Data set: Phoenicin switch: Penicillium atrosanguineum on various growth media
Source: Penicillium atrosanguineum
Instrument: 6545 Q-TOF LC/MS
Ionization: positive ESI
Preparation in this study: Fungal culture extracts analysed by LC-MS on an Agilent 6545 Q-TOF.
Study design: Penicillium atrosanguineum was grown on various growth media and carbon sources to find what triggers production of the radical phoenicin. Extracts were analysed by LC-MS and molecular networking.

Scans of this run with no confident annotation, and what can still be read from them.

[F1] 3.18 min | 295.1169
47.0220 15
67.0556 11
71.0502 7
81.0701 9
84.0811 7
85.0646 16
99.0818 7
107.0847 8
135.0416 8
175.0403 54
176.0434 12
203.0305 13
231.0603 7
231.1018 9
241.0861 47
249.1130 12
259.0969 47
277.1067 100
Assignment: Likely formula C15H18O6 ([M+H]+, ion C15H19O6+). This scan alone may not settle the call.
Ranked candidates for C15H18O6 [M+H]+: Tutin, C=C(C)C1C2OC(=O)C1C1(O)C3OC3C3(CO3)C1(C)C2O (21%); diethyl 2-phenyl-1,3-dioxolane-4,5-dicarboxylate, CCOC(=O)C1OC(c2ccccc2)OC1C(=O)OCC (7%); none of these (72%)
Peaks: 277.1067 C15H17O5+ (loss of H2O); 259.0969 C15H15O4+ (loss of 2 H2O); 249.1130 C14H17O4+ (loss of CH2O2); 241.0861 C15H13O3+ (loss of 3 H2O); 231.1018 C14H15O3+ (loss of CH2O2 + H2O); 107.0847 C8H11+; 85.0646 C5H9O+; 81.0701 C6H9+

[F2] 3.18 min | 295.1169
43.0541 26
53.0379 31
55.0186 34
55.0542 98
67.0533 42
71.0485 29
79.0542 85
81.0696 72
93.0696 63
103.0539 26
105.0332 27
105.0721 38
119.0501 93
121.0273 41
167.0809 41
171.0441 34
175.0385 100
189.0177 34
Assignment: Small ions: 103.0539 C8H7+, 93.0696 C7H9+, 81.0696 C6H9+, 79.0542 C6H7+, 67.0533 C5H7+, 55.0542 C4H7+, 55.0186 C3H3O+, 53.0379 C4H5+, 43.0541 C3H7+.

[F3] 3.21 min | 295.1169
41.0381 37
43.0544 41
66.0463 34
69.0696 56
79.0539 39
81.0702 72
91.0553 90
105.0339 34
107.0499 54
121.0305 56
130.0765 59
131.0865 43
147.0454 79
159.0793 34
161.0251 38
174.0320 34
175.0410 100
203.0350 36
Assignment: Tentative composition C15H19O6+. This scan alone may not settle the call.

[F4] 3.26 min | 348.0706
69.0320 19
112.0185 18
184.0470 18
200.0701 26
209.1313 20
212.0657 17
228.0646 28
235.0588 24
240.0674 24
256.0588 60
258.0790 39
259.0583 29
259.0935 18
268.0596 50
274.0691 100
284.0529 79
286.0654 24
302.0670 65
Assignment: Tentative composition C16H14NO8+.
Peaks: 302.0670 C15H12NO6+ (loss of CH2O2); 284.0529 C15H10NO5+ (loss of CH2O2 + H2O); 274.0691 C14H12NO5+ (loss of C2H2O3); 268.0596 C15H10NO4+ (loss of CH4O4); 259.0583 C14H11O5+ (loss of C2H3NO3); 256.0588 C14H10NO4+ (loss of C2H4O4); 235.0588 C12H11O5+; 228.0646 C13H10NO3+; 200.0701 C12H10NO2+

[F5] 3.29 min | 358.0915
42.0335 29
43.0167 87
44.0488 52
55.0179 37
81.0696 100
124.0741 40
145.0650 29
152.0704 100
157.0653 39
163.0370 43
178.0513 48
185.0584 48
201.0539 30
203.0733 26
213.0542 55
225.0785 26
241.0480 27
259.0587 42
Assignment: Tentative composition C13H19F3NO5S+.
Ranked candidates for C13H18F3NO5S [M+H]+: CC(C)(C)OC(=O)N1C2C=C(OS(=O)(=O)C(F)(F)F)CC1CC2 (38%); none of these (62%)
Peaks: 225.0785 C8H17O5S+; 185.0584 C12H9O2+; 178.0513 C6H9FNO4+; 163.0370 C7H6F3O+; 81.0696 C6H9+; 55.0179 C3H3O+; 44.0488 C2H6N+; 43.0167 C2H3O+; 42.0335 C2H4N+

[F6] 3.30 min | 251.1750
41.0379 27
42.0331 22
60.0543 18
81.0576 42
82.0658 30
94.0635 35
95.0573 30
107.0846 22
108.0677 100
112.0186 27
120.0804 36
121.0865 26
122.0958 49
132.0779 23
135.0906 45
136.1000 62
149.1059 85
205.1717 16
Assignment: Likely formula C14H22N2O2 ([M+H]+, ion C14H23N2O2+).
Peaks: 149.1059 C9H13N2+; 136.1000 C8H12N2+•; 135.0906 C8H11N2+; 122.0958 C8H12N+; 120.0804 C8H10N+; 108.0677 C6H8N2+•; 107.0846 C8H11+; 82.0658 C5H8N+; 42.0331 C2H4N+; 41.0379 C3H5+

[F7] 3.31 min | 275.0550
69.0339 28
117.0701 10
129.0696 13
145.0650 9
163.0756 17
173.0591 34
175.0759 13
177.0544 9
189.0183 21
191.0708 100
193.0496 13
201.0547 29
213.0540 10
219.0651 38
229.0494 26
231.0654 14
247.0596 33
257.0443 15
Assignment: Likely metal adduct ion.

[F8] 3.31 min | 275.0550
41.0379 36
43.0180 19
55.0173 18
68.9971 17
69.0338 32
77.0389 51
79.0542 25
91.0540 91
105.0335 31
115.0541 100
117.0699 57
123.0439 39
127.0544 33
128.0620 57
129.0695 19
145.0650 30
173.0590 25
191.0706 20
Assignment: Tentative composition C14H11O6+.
Peaks: 191.0706 C11H11O3+ (loss of C3O3); 173.0590 C11H9O2+; 145.0650 C10H9O+; 129.0695 C10H9+; 128.0620 C10H8+•; 127.0544 C10H7+; 123.0439 C7H7O2+; 115.0541 C9H7+; 105.0335 C7H5O+; 91.0540 C7H7+; 79.0542 C6H7+; 77.0389 C6H5+; 69.0338 C4H5O+; 68.9971 C3HO2+; 55.0173 C3H3O+; 43.0180 C2H3O+; 41.0379 C3H5+

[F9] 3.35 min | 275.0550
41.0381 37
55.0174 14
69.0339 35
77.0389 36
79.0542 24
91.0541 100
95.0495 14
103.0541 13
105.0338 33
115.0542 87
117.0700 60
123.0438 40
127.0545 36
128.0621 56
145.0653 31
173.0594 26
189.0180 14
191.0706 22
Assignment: Tentative composition C14H11O6+.
Peaks: 191.0706 C11H11O3+ (loss of C3O3); 173.0594 C11H9O2+; 145.0653 C10H9O+; 128.0621 C10H8+•; 127.0545 C10H7+; 123.0438 C7H7O2+; 115.0542 C9H7+; 105.0338 C7H5O+; 103.0541 C8H7+; 95.0495 C6H7O+; 91.0541 C7H7+; 79.0542 C6H7+; 77.0389 C6H5+; 69.0339 C4H5O+; 55.0174 C3H3O+; 41.0381 C3H5+

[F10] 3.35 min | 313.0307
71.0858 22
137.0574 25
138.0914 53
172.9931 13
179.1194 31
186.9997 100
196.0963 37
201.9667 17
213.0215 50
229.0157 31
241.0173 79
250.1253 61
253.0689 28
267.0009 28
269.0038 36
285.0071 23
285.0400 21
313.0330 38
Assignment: Ion formula C14H10NaO7+; adduct and structure open. This scan alone may not settle the call. Much of the strong signal is not assigned to this ion.

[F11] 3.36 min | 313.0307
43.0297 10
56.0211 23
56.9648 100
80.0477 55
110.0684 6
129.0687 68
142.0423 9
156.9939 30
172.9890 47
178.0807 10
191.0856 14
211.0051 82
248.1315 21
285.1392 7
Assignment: Ion formula C14H10NaO7+; adduct and structure open. This scan alone may not settle the call. Much of the strong signal is not assigned to this ion.

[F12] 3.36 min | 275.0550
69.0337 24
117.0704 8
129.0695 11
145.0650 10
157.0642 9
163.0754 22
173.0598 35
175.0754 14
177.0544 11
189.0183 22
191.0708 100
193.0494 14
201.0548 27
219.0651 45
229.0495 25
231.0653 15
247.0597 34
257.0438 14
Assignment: Likely metal adduct ion.

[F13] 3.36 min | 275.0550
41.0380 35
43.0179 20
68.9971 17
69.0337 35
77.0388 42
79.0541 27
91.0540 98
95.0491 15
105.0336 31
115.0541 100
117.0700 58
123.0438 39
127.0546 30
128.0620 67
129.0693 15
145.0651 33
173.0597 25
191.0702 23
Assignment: Tentative composition C14H11O6+.
Peaks: 191.0702 C11H11O3+ (loss of C3O3); 173.0597 C11H9O2+; 145.0651 C10H9O+; 129.0693 C10H9+; 128.0620 C10H8+•; 127.0546 C10H7+; 123.0438 C7H7O2+; 115.0541 C9H7+; 105.0336 C7H5O+; 95.0491 C6H7O+; 91.0540 C7H7+; 79.0541 C6H7+; 77.0388 C6H5+; 69.0337 C4H5O+; 68.9971 C3HO2+; 43.0179 C2H3O+; 41.0380 C3H5+

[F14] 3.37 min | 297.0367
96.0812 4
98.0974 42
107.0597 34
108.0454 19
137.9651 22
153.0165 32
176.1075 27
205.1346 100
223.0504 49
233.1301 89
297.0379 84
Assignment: Tentative composition C14H10NaO6+. This ion alone may not settle the call. Much of the strong signal is not assigned to this ion.

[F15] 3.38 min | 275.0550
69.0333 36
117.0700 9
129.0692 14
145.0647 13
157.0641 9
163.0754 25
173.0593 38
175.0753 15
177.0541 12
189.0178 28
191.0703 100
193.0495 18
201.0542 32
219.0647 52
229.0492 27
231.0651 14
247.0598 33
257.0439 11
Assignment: Likely metal adduct ion.

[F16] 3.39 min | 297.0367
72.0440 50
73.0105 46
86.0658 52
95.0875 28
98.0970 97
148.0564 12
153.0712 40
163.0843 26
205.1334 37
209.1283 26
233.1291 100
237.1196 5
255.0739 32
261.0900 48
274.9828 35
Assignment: Tentative composition C14H10NaO6+. This ion alone may not settle the call. Much of the strong signal is not assigned to this ion.

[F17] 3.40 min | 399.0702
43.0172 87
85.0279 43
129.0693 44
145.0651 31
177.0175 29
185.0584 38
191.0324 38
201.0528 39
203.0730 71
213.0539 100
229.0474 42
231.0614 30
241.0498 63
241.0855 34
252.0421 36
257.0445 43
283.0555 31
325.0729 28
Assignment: Tentative composition C20H15O9+.
Peaks: 257.0445 C14H9O5+; 252.0421 C15H8O4+•; 241.0498 C14H9O4+; 229.0474 C13H9O4+; 213.0539 C13H9O3+; 201.0528 C12H9O3+; 191.0324 C10H7O4+; 185.0584 C12H9O2+; 177.0175 C9H5O4+; 145.0651 C10H9O+; 129.0693 C10H9+; 85.0279 C4H5O2+; 43.0172 C2H3O+

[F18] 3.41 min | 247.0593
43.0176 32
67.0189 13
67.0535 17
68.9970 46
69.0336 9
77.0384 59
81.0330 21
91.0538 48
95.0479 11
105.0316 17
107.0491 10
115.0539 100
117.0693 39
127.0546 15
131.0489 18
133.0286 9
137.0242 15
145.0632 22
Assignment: Likely formula C13H10O5 ([M+H]+, ion C13H11O5+).
Ranked candidates for C13H10O5 [M+H]+: 7,8-dihydroxy-3,9-dimethylpyrano[4,3-b][1]benzofuran-1-one, Cc1cc2oc3cc(O)c(O)c(C)c3c2c(=O)o1 (9%); 6,7-dihydroxy-3,8-dimethylpyrano[4,3-b][1]benzofuran-1-one, Cc1cc2oc3c(O)c(O)c(C)cc3c2c(=O)o1 (5%); Citromycin, Cc1cc(=O)c2c(o1)-c1cc(O)c(O)cc1OC2 (3%); none of these (83%)
Peaks: 133.0286 C8H5O2+; 131.0489 C9H7O+; 127.0546 C10H7+; 117.0693 C9H9+; 115.0539 C9H7+; 107.0491 C7H7O+; 95.0479 C6H7O+; 91.0538 C7H7+; 81.0330 C5H5O+; 77.0384 C6H5+; 69.0336 C4H5O+; 68.9970 C3HO2+; 67.0535 C5H7+; 43.0176 C2H3O+

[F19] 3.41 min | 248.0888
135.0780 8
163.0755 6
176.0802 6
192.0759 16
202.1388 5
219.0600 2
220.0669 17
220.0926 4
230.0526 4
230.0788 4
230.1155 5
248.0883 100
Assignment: Tentative composition C11H15NNaO4+.
Peaks: 248.0883 C11H15NNaO4+ (precursor); 230.0788 C11H13NNaO3+ (loss of H2O); 220.0926 C10H15NNaO3+ (loss of CO); 163.0755 C10H11O2+ (loss of CH4NNaO2); 135.0780 C7H12NaO+

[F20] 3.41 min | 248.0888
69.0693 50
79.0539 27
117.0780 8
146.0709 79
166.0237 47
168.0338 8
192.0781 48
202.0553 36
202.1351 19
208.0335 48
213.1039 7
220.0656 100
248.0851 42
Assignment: Small ions: 79.0539 C6H7+, 69.0693 C5H9+.

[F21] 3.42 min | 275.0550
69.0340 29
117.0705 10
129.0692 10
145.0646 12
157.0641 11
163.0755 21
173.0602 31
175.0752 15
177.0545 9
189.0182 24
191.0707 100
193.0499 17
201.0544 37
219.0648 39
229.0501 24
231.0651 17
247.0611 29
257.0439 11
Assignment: Likely metal adduct ion.

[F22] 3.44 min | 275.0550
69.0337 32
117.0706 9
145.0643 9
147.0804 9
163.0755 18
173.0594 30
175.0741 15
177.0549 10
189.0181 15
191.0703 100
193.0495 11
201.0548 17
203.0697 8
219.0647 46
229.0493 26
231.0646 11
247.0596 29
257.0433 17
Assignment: Likely metal adduct ion.

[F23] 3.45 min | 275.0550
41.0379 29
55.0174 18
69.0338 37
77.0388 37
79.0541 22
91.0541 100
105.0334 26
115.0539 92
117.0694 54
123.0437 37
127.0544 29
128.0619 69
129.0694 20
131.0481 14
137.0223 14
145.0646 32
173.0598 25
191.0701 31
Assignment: Tentative composition C14H11O6+.
Peaks: 191.0701 C11H11O3+ (loss of C3O3); 173.0598 C11H9O2+; 145.0646 C10H9O+; 137.0223 C7H5O3+; 131.0481 C9H7O+; 129.0694 C10H9+; 128.0619 C10H8+•; 127.0544 C10H7+; 123.0437 C7H7O2+; 115.0539 C9H7+; 105.0334 C7H5O+; 91.0541 C7H7+; 79.0541 C6H7+; 77.0388 C6H5+; 69.0338 C4H5O+; 55.0174 C3H3O+; 41.0379 C3H5+

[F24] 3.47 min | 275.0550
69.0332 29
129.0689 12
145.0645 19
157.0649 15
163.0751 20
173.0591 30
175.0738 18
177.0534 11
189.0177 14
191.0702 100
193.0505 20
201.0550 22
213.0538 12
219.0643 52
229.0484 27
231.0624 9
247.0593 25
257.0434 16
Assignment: Likely metal adduct ion.

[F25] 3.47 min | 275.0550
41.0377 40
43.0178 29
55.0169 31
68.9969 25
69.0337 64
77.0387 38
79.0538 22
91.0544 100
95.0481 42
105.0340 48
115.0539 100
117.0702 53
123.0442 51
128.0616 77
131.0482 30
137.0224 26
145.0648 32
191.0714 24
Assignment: Tentative composition C14H11O6+.
Peaks: 145.0648 C10H9O+; 137.0224 C7H5O3+; 131.0482 C9H7O+; 128.0616 C10H8+•; 123.0442 C7H7O2+; 115.0539 C9H7+; 105.0340 C7H5O+; 95.0481 C6H7O+; 91.0544 C7H7+; 79.0538 C6H7+; 77.0387 C6H5+; 69.0337 C4H5O+; 68.9969 C3HO2+; 55.0169 C3H3O+; 43.0178 C2H3O+; 41.0377 C3H5+
